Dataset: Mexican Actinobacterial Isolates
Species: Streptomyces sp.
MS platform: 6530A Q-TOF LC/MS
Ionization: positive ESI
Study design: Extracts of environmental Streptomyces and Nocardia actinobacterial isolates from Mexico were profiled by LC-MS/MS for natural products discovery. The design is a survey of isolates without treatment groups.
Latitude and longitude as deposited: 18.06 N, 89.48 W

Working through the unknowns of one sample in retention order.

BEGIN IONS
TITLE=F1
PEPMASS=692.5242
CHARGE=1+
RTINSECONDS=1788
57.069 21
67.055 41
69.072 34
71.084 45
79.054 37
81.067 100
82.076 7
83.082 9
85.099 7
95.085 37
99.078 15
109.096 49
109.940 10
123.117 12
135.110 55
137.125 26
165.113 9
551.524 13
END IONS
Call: Ion formula C37H75NO8P+; adduct and structure open. Some main peaks are unassigned, so the spectrum may be mixed.

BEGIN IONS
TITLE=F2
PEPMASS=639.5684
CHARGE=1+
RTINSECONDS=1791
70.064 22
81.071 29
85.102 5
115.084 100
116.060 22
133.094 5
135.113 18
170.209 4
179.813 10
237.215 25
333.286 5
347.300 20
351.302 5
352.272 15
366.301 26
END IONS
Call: Tentative composition C38H75N2O5+.

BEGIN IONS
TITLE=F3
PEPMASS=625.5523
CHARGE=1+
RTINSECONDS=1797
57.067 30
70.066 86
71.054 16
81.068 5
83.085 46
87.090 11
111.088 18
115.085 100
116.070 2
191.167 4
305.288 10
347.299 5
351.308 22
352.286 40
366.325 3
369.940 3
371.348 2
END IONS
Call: Likely formula C37H72N2O5 ([M+H]+, ion C37H73N2O5+). Class: Carboxylic acids and derivatives.
Chance of each structure for C37H72N2O5 [M+H]+: 5-amino-2-(7-icosanoyloxydodecanoylamino)pentanoic acid, CCCCCCCCCCCCCCCCCCCC(=O)OC(CCCCC)CCCCCC(=O)NC(CCCN)C(=O)O, p=0.28 | 5-amino-2-(7-nonadecanoyloxytridecanoylamino)pentanoic acid, CCCCCCCCCCCCCCCCCCC(=O)OC(CCCCCC)CCCCCC(=O)NC(CCCN)C(=O)O, p=0.09 | 5-amino-2-(9-undecanoyloxyhenicosanoylamino)pentanoic acid, CCCCCCCCCCCCC(CCCCCCCC(=O)NC(CCCN)C(=O)O)OC(=O)CCCCCCCCCC, p=0.06 | 5-amino-2-(9-decanoyloxydocosanoylamino)pentanoic acid, CCCCCCCCCCCCCC(CCCCCCCC(=O)NC(CCCN)C(=O)O)OC(=O)CCCCCCCCC, p=0.06 | 5-amino-2-(7-henicosanoyloxyundecanoylamino)pentanoic acid, CCCCCCCCCCCCCCCCCCCCC(=O)OC(CCCC)CCCCCC(=O)NC(CCCN)C(=O)O, p=0.05 | other, p=0.46

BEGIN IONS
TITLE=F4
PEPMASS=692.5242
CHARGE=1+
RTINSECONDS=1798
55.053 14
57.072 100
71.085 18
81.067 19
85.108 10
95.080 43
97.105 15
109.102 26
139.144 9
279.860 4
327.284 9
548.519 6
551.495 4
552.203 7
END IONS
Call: Tentative composition C37H75NO8P+. Some main peaks are unassigned, so the spectrum may be mixed.

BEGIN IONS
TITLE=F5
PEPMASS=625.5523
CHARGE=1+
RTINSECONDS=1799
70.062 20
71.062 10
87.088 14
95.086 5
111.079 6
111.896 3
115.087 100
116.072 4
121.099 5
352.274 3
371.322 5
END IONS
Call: Tentatively NAOrn 15:0/17:0, CCCCCCCCCCCCCCC(=O)OC(CCCCCCCC)CCCCCCCC(=O)NC(CCCN)C(=O)O or a related isomer (C37H72N2O5, [M+H]+). Class: Carboxylic acids and derivatives.

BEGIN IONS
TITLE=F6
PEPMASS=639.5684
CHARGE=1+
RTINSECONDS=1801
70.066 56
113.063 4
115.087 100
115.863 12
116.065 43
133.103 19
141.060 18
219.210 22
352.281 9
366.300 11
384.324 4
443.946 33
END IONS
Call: Likely formula C38H74N2O5 ([M+H]+, ion C38H75N2O5+). Class: Carboxylic acids and derivatives.
Chance of each structure for C38H74N2O5 [M+H]+: CCCCCCCCCCCCCCCCC(=O)OC(CCCCCCCCCCCCC)CC(=O)NC(CCCN)C(=O)O (in silico), p=0.08 | CCCCCCCCCCCCCCCCC(=O)OC(CCCCCCCC)CCCCCCC(=O)NC(CCCN)C(=O)O, p=0.03 | CC(C)CCCCCCCCCCCCCC(=O)OC(CCCCCCCCCCC(C)C)CC(=O)NC(CCCN)C(=O)O (in silico), p=0.03 | other, p=0.86

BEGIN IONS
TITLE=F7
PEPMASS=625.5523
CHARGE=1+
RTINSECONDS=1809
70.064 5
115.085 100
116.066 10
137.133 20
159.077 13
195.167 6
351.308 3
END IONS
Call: Likely formula C37H72N2O5 ([M+H]+, ion C37H73N2O5+). Class: Carboxylic acids and derivatives.
Chance of each structure for C37H72N2O5 [M+H]+: Ornithine-containing lipid, CC(C)CCCCCCCCCCCC(=O)OC(CCCCCCCCCCCC(C)C)CC(=O)NC(CCCN)C(=O)O, p=0.13 | other, p=0.87

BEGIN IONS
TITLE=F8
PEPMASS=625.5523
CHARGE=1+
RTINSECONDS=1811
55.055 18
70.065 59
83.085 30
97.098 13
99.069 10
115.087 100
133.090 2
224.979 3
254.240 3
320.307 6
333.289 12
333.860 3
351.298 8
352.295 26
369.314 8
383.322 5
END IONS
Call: Likely formula C37H72N2O5 ([M+H]+, ion C37H73N2O5+). Class: Carboxylic acids and derivatives.
Chance of each structure for C37H72N2O5 [M+H]+: CCCCCCCCCCCCCCCC(=O)OC(CCCCCCCC)CCCCCCC(=O)NC(CCCN)C(=O)O, p=0.22 | CCCCCCCCCCCCCCCC(=O)OC(CCCCCCCCCCCCC)CC(=O)NC(CCCN)C(=O)O, p=0.10 | other, p=0.68

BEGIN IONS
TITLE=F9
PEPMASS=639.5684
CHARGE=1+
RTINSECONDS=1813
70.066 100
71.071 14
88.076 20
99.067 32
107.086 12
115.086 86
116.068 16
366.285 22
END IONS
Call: Tentatively 5-amino-2-(7-henicosanoyloxydodecanoylamino)pentanoic acid, CCCCCCCCCCCCCCCCCCCCC(=O)OC(CCCCC)CCCCCC(=O)NC(CCCN)C(=O)O or a related isomer (C38H74N2O5, [M+H]+). Class: Carboxylic acids and derivatives.

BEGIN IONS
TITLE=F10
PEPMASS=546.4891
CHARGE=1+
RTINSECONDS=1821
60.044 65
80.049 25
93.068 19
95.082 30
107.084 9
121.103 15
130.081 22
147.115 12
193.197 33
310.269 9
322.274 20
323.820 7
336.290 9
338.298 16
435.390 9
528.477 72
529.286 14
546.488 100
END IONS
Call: Precursor loses H2O to 528.477. A weak lead: Cer 35:4;O2, C35H63NO3, [M+H]+.

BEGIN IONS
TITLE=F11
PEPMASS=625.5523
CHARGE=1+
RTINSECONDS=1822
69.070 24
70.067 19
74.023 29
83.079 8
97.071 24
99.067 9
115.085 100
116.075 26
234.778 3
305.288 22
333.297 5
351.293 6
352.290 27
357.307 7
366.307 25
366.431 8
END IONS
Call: Likely formula C37H72N2O5 ([M+H]+, ion C37H73N2O5+). Class: Carboxylic acids and derivatives.
Chance of each structure for C37H72N2O5 [M+H]+: 5-amino-2-(9-decanoyloxydocosanoylamino)pentanoic acid, CCCCCCCCCCCCCC(CCCCCCCC(=O)NC(CCCN)C(=O)O)OC(=O)CCCCCCCCC, p=0.12 | 5-amino-2-(9-undecanoyloxyhenicosanoylamino)pentanoic acid, CCCCCCCCCCCCC(CCCCCCCC(=O)NC(CCCN)C(=O)O)OC(=O)CCCCCCCCCC, p=0.07 | CCCCCCCCCCCCCCCC(=O)OC(CCCCCCCC)CCCCCCC(=O)NC(CCCN)C(=O)O, p=0.07 | 5-amino-2-(9-tridecanoyloxynonadecanoylamino)pentanoic acid, CCCCCCCCCCCCC(=O)OC(CCCCCCCCCC)CCCCCCCC(=O)NC(CCCN)C(=O)O, p=0.05 | 5-amino-2-(9-dodecanoyloxyicosanoylamino)pentanoic acid, CCCCCCCCCCCC(=O)OC(CCCCCCCCCCC)CCCCCCCC(=O)NC(CCCN)C(=O)O, p=0.05 | other, p=0.64

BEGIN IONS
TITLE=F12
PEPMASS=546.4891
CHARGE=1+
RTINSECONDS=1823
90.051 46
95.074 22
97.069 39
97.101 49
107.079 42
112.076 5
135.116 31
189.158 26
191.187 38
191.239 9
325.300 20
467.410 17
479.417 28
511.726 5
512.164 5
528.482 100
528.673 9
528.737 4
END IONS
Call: Tentative composition C35H64NO3+. This scan alone may not settle the call.

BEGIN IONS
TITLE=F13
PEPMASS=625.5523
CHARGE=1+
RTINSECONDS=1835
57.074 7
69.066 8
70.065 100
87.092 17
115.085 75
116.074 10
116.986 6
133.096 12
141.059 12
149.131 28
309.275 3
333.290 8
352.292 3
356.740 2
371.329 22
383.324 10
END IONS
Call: Likely formula C37H72N2O5 ([M+H]+, ion C37H73N2O5+). Class: Carboxylic acids and derivatives.
Chance of each structure for C37H72N2O5 [M+H]+: Ornithine-containing lipid, CC(C)CCCCCCCCCCCC(=O)OC(CCCCCCCCCCCC(C)C)CC(=O)NC(CCCN)C(=O)O, p=0.13 | 5-amino-2-(9-decanoyloxydocosanoylamino)pentanoic acid, CCCCCCCCCCCCCC(CCCCCCCC(=O)NC(CCCN)C(=O)O)OC(=O)CCCCCCCCC, p=0.03 | CCCCCCCCCCCCCCCC(=O)OC(CCCCCCCC)CCCCCCC(=O)NC(CCCN)C(=O)O, p=0.03 | other, p=0.81

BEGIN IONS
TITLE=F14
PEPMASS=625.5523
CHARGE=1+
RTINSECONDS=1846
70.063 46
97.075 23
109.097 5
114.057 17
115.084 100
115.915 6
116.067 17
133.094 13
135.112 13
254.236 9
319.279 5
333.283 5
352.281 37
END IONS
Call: Ion formula C37H73N2O5+; adduct and structure open. This scan alone may not settle the call.

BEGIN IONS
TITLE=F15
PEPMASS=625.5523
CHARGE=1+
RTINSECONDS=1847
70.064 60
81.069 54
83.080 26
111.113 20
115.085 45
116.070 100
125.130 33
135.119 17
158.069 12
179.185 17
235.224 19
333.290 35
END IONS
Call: Likely formula C37H72N2O5 ([M+H]+, ion C37H73N2O5+). Class: Carboxylic acids and derivatives.
Chance of each structure for C37H72N2O5 [M+H]+: 5-amino-2-(9-undecanoyloxyhenicosanoylamino)pentanoic acid, CCCCCCCCCCCCC(CCCCCCCC(=O)NC(CCCN)C(=O)O)OC(=O)CCCCCCCCCC, p=0.17 | 5-amino-2-(9-decanoyloxydocosanoylamino)pentanoic acid, CCCCCCCCCCCCCC(CCCCCCCC(=O)NC(CCCN)C(=O)O)OC(=O)CCCCCCCCC, p=0.15 | 5-amino-2-(9-dodecanoyloxyicosanoylamino)pentanoic acid, CCCCCCCCCCCC(=O)OC(CCCCCCCCCCC)CCCCCCCC(=O)NC(CCCN)C(=O)O, p=0.05 | CCCCCCCCCCCCCC(=O)OC(CCCCCCCCC)CCCCCCCC(=O)NC(CCCN)C(=O)O, p=0.04 | 5-amino-2-(9-tridecanoyloxynonadecanoylamino)pentanoic acid, CCCCCCCCCCCCC(=O)OC(CCCCCCCCCC)CCCCCCCC(=O)NC(CCCN)C(=O)O, p=0.04 | other, p=0.55

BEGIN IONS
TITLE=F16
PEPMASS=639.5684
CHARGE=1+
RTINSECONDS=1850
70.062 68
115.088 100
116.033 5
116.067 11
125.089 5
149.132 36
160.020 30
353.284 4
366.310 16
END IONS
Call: Ion formula C38H75N2O5+; adduct and structure open. This scan alone may not settle the call. Some main peaks are unassigned, so the spectrum may be mixed.

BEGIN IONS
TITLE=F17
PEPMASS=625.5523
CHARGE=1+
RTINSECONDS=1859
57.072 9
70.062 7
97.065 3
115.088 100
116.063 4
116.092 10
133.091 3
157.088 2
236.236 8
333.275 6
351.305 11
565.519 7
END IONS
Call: Tentatively CCCCCCCCCCCCCCCC(=O)OC(CCCCCCCCCCCCC)CC(=O)NC(CCCN)C(=O)O or a related isomer (C37H72N2O5, [M+H]+). Class: Carboxylic acids and derivatives.
Chance of each structure for C37H72N2O5 [M+H]+: CCCCCCCCCCCCCCCC(=O)OC(CCCCCCCC)CCCCCCC(=O)NC(CCCN)C(=O)O, p=0.14 | 5-amino-2-(7-docosanoyloxydecanoylamino)pentanoic acid, CCCCCCCCCCCCCCCCCCCCCC(=O)OC(CCC)CCCCCC(=O)NC(CCCN)C(=O)O, p=0.09 | CCCCCCCCCCCCCCCC(=O)OC(CCCCCCCCCCCCC)CC(=O)NC(CCCN)C(=O)O, p=0.05 | 5-amino-2-(7-icosanoyloxydodecanoylamino)pentanoic acid, CCCCCCCCCCCCCCCCCCCC(=O)OC(CCCCC)CCCCCC(=O)NC(CCCN)C(=O)O, p=0.05 | 5-amino-2-(9-undecanoyloxyhenicosanoylamino)pentanoic acid, CCCCCCCCCCCCC(CCCCCCCC(=O)NC(CCCN)C(=O)O)OC(=O)CCCCCCCCCC, p=0.05 | other, p=0.62

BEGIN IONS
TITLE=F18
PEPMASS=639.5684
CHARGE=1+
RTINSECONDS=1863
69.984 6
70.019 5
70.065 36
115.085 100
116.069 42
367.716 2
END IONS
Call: Likely formula C38H74N2O5 ([M+H]+, ion C38H75N2O5+). Class: Carboxylic acids and derivatives.
Chance of each structure for C38H74N2O5 [M+H]+: CCCCCCCCCCCCCCCCC(=O)OC(CCCCCCCCCCCCC)CC(=O)NC(CCCN)C(=O)O (in silico), p=0.08 | CCCCCCCCCCCCCCCCC(=O)OC(CCCCCCCC)CCCCCCC(=O)NC(CCCN)C(=O)O, p=0.03 | CC(C)CCCCCCCCCCCCCC(=O)OC(CCCCCCCCCCC(C)C)CC(=O)NC(CCCN)C(=O)O (in silico), p=0.03 | other, p=0.86

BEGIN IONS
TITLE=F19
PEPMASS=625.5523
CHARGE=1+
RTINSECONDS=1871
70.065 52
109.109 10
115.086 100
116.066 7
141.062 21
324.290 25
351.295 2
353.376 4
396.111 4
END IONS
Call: Likely formula C37H72N2O5 ([M+H]+, ion C37H73N2O5+). Class: Carboxylic acids and derivatives.
Chance of each structure for C37H72N2O5 [M+H]+: Ornithine-containing lipid, CC(C)CCCCCCCCCCCC(=O)OC(CCCCCCCCCCCC(C)C)CC(=O)NC(CCCN)C(=O)O, p=0.13 | 5-amino-2-(9-decanoyloxydocosanoylamino)pentanoic acid, CCCCCCCCCCCCCC(CCCCCCCC(=O)NC(CCCN)C(=O)O)OC(=O)CCCCCCCCC, p=0.03 | CCCCCCCCCCCCCCCC(=O)OC(CCCCCCCC)CCCCCCC(=O)NC(CCCN)C(=O)O, p=0.03 | other, p=0.81

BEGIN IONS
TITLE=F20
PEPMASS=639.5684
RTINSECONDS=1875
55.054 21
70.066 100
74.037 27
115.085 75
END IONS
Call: Tentative composition C38H75N2O5+.
Chance of each structure for C38H74N2O5 [M+H]+: CCCCCCCCCCCCCCCC(=O)OC(CCCCCCCCCCCCCC)CC(=O)NC(CCCN)C(=O)O, p=0.15 | other, p=0.85

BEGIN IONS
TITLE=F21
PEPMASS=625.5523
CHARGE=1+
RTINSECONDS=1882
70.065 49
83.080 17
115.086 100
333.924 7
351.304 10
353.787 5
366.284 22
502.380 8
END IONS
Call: Tentative composition C37H73N2O5+. Class: Carboxylic acids and derivatives.
Chance of each structure for C37H72N2O5 [M+H]+: CCCCCCCCCCCCCCCC(=O)OC(CCCCCCCCCCCCC)CC(=O)NC(CCCN)C(=O)O, p=0.20 | Ornithine-containing lipid, CC(C)CCCCCCCCCCCC(=O)OC(CCCCCCCCCCCC(C)C)CC(=O)NC(CCCN)C(=O)O, p=0.05 | CCCCCCCCCCCCCCCC(=O)OC(CCCCCCCC)CCCCCCC(=O)NC(CCCN)C(=O)O, p=0.04 | 5-amino-2-(7-docosanoyloxydecanoylamino)pentanoic acid, CCCCCCCCCCCCCCCCCCCCCC(=O)OC(CCC)CCCCCC(=O)NC(CCCN)C(=O)O, p=0.04 | other, p=0.67

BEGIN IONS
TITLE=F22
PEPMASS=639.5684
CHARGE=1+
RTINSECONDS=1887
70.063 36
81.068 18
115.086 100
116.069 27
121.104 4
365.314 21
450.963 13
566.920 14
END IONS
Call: Tentatively 5-amino-2-(7-henicosanoyloxydodecanoylamino)pentanoic acid, CCCCCCCCCCCCCCCCCCCCC(=O)OC(CCCCC)CCCCCC(=O)NC(CCCN)C(=O)O or a related isomer (C38H74N2O5, [M+H]+). Class: Carboxylic acids and derivatives.

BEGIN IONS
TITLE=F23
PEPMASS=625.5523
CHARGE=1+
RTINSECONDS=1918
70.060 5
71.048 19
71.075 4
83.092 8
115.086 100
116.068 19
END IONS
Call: Tentative composition C37H73N2O5+. Class: Carboxylic acids and derivatives.
Chance of each structure for C37H72N2O5 [M+H]+: 5-amino-2-(9-decanoyloxydocosanoylamino)pentanoic acid, CCCCCCCCCCCCCC(CCCCCCCC(=O)NC(CCCN)C(=O)O)OC(=O)CCCCCCCCC, p=0.14 | 5-amino-2-(9-undecanoyloxyhenicosanoylamino)pentanoic acid, CCCCCCCCCCCCC(CCCCCCCC(=O)NC(CCCN)C(=O)O)OC(=O)CCCCCCCCCC, p=0.05 | 5-amino-2-(9-dodecanoyloxyicosanoylamino)pentanoic acid, CCCCCCCCCCCC(=O)OC(CCCCCCCCCCC)CCCCCCCC(=O)NC(CCCN)C(=O)O, p=0.05 | Ornithine-containing lipid, CC(C)CCCCCCCCCCCC(=O)OC(CCCCCCCCCCCC(C)C)CC(=O)NC(CCCN)C(=O)O, p=0.04 | 5-amino-2-(9-tridecanoyloxynonadecanoylamino)pentanoic acid, CCCCCCCCCCCCC(=O)OC(CCCCCCCCCC)CCCCCCCC(=O)NC(CCCN)C(=O)O, p=0.03 | other, p=0.69

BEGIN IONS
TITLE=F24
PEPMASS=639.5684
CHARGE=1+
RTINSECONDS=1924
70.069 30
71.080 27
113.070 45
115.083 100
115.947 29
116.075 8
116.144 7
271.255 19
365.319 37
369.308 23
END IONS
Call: Tentative composition C38H75N2O5+.

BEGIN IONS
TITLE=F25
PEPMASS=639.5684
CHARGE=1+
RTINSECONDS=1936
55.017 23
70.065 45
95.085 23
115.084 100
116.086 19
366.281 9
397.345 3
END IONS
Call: Tentative composition C38H75N2O5+.
